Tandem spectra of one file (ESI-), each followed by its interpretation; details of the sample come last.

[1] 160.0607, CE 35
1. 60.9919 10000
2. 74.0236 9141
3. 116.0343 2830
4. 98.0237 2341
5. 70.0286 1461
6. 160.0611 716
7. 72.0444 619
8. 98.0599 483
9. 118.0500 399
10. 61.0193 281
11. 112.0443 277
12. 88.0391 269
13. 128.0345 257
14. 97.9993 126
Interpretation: [M-H]- of C6H11NO4, probably N-acetyl-threonine, CC(=O)NC(C(=O)O)C(C)O. RT 272 s.

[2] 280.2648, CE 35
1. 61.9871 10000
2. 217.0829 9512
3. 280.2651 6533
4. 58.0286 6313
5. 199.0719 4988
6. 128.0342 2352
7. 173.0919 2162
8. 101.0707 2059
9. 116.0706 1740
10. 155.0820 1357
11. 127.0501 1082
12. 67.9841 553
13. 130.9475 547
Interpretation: Best ion formula, uncertain: C18H34NO-. This scan alone may not settle the call. Much of the strong signal is not assigned to this ion. RT 295 s.

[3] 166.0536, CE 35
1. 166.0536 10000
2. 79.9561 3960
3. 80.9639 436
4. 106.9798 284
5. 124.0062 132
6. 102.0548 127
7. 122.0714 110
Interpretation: Reads as inorganic or metal-containing ion. This scan alone may not settle the call. RT 266 s.

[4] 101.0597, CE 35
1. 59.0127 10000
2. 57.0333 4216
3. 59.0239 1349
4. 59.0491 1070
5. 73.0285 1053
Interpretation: Precursor loses C2H4 to 73.0285, C2H2O to 59.0491, C3H6 to 59.0127. RT 320 s.

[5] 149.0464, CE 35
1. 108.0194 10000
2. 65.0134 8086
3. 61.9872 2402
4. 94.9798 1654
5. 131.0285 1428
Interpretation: The ion is C5H9O5-. This scan alone may not settle the call. Much of the strong signal is not assigned to this ion. RT 301 s.

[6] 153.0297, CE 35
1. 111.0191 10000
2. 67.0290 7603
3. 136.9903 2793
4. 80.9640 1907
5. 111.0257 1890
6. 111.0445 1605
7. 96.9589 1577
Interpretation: Precursor loses C2H2O to 111.0191, C3H2O3 to 67.0290. The spectrum may be mixed. RT 250 s.

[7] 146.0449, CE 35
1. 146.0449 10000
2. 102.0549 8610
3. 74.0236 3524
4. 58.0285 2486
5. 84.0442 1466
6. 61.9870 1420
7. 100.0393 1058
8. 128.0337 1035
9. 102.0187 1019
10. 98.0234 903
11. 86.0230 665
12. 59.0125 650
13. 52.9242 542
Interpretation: Precursor loses H2O to 128.0337, CO2 to 102.0549, CH2O2 to 100.0393. RT 279 s.

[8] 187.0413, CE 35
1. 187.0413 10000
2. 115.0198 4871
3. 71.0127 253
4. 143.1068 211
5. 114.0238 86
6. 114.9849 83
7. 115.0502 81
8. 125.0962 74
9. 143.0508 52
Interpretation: Tentative formulas, best first: C11H7O3- 0.51. If right, neutral C11H8O3, [M-H]-. RT 254 s.

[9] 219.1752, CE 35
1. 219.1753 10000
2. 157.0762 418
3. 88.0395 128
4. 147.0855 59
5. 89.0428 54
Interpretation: Best ion formula, uncertain: C15H23O-. This scan alone may not settle the call. RT 269 s.

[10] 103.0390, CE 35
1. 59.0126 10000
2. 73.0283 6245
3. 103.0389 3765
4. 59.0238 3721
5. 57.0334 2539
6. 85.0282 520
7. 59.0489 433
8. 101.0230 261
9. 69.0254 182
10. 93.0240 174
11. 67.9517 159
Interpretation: Precursor loses CH2O to 73.0283, CH2O2 to 57.0334. RT 294 s.

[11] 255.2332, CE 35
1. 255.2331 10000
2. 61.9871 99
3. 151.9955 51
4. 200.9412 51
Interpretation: Best ion formula, uncertain: C16H31O2-. RT 275 s.

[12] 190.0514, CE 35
1. 190.0513 10000 (C10H8NO3- (precursor))
2. 115.0198 2369
3. 118.0299 2253 (C7H4NO- loss of C3H4O2)
4. 146.0449 1427
5. 102.0549 674
6. 74.0228 214
7. 71.0125 160
8. 59.0126 110
9. 58.0285 98
10. 84.0439 97
11. 144.0441 96
12. 142.0500 87
13. 89.0234 78
14. 128.0710 75
Interpretation: C10H8NO3-; most likely C10H9NO3 as [M-H]-. No structure assigned. RT 257 s.

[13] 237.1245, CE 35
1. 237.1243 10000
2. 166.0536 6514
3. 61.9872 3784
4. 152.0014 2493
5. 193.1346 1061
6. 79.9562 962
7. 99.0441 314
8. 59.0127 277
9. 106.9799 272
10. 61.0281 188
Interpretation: Best ion formula, uncertain: C12H17N2O3-. This scan alone may not settle the call. RT 298 s.

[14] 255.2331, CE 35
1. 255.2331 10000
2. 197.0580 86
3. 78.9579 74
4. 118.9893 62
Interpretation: Best ion formula, uncertain: C16H31O2-. RT 250 s.

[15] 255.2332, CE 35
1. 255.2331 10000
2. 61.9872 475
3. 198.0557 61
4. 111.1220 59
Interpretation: Best ion formula, uncertain: C16H31O2-. RT 301 s.

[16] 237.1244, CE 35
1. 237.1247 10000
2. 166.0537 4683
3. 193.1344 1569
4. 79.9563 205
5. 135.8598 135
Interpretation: Best ion formula, uncertain: C12H17N2O3-. This scan alone may not settle the call. RT 247 s.

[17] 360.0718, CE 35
1. 134.0462 10000 (C4H8NO4-)
2. 110.9842 2754
3. 78.9579 1290
4. 152.9950 980
5. 360.0711 341 (C11H15N5O7P- (precursor))
6. 164.9951 185
7. 134.0049 175
8. 225.0172 149
9. 207.0065 144
10. 134.0249 133
11. 113.0235 125
12. 176.9947 110
13. 134.0927 107
Interpretation: [M-H]- of C11H16N5O7P, probably COP(=O)(O)OCC1OC(n2cnc3c(N)ncnc32)C(O)C1O. Class: Purine nucleotides. RT 282 s.
Structure candidates for C11H16N5O7P [M-H]-, most likely first: COP(=O)(O)OCC1OC(n2cnc3c(N)ncnc32)C(O)C1O: 0.72 | COP(=O)(O)OC1C(CO)OC(n2cnc3c(N)ncnc32)C1O: 0.03 | none of these: 0.25

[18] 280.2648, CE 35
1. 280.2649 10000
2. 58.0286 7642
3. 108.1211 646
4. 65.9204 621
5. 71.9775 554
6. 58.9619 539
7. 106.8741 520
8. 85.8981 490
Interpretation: Best ion formula, uncertain: C18H34NO-. RT 260 s.

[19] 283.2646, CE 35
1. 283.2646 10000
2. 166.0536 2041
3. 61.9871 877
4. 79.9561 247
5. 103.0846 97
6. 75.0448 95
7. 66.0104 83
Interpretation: Best ion formula, uncertain: C18H35O2-. RT 298 s.

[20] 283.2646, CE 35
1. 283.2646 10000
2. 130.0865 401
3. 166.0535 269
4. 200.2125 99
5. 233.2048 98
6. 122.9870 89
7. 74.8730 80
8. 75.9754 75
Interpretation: Best ion formula, uncertain: C18H35O2-. RT 273 s.

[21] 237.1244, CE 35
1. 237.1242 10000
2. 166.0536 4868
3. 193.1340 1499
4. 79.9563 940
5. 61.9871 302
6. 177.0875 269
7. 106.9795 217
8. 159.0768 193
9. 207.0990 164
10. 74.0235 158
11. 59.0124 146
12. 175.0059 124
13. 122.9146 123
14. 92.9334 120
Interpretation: Best ion formula, uncertain: C12H17N2O3-. This scan alone may not settle the call. RT 272 s.

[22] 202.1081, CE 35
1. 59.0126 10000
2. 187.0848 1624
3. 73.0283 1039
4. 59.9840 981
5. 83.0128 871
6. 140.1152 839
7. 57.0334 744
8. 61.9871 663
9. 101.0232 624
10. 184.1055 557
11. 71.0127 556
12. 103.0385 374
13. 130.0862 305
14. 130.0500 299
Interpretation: C9H16NO4-; most likely C9H17NO4 as [M-H]-. No structure assigned. RT 282 s.

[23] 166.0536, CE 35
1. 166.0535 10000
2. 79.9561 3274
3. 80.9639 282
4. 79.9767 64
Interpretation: Reads as inorganic or metal-containing ion. This scan alone may not settle the call. RT 308 s.

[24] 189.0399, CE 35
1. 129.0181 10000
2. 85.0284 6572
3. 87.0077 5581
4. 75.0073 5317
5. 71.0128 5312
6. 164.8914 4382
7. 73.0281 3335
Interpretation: Best ion formula, uncertain: C7H9O6-. This scan alone may not settle the call. RT 317 s.

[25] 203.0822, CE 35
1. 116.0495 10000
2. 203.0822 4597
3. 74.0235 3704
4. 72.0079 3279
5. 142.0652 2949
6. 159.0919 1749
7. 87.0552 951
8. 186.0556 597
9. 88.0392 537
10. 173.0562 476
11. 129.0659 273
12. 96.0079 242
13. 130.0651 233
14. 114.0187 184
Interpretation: Best ion formula, uncertain: C11H11N2O2-. The call may need more than this one scan. RT 310 s.

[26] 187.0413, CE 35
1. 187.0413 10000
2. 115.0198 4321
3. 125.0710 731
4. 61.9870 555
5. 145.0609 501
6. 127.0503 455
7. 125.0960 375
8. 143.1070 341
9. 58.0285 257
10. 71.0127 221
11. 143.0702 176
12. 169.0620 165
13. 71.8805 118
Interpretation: Tentative formulas, best first: C11H7O3- 0.45. RT 285 s.

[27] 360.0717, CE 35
1. 134.0462 10000 (C4H8NO4-)
2. 110.9843 2581
3. 78.9579 1404
4. 152.9951 930
5. 360.0724 344 (C11H15N5O7P- (precursor))
6. 134.0887 184
7. 207.0056 165
8. 164.9952 162
9. 176.9955 143
10. 225.0175 131
11. 113.0236 129
12. 134.0664 100
Interpretation: [M-H]- of C11H16N5O7P, probably COP(=O)(O)OCC1OC(n2cnc3c(N)ncnc32)C(O)C1O. Class: Purine nucleotides. RT 254 s.
Structure candidates for C11H16N5O7P [M-H]-, most likely first: COP(=O)(O)OCC1OC(n2cnc3c(N)ncnc32)C(O)C1O: 0.72 | COP(=O)(O)OC1C(CO)OC(n2cnc3c(N)ncnc32)C1O: 0.03 | none of these: 0.25

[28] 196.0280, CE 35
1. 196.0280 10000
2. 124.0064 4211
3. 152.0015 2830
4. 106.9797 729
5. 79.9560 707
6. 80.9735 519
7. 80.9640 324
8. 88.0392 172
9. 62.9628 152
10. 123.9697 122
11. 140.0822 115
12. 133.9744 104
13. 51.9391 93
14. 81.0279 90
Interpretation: The ion is C5H10NO5S-. RT 257 s.

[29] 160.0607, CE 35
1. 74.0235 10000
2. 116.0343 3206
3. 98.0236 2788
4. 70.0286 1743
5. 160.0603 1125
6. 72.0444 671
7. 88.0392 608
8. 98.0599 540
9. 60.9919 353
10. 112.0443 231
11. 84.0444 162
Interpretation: The ion is C6H10NO4-. RT 244 s.

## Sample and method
Organism or sample type: Mus musculus
MS platform: Thermo Q Exactive Orbitrap
Preparation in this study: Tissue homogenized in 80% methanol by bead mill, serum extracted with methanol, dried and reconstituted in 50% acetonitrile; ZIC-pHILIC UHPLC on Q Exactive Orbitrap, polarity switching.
Material: fetal heart
Treatment: 13C-glucose infusion of dam for 3 hours
Health: diabetic pregnancy (hyperglycemic)
Genotype: Akita diabetic dam
Time: embryonic day 10
Dataset: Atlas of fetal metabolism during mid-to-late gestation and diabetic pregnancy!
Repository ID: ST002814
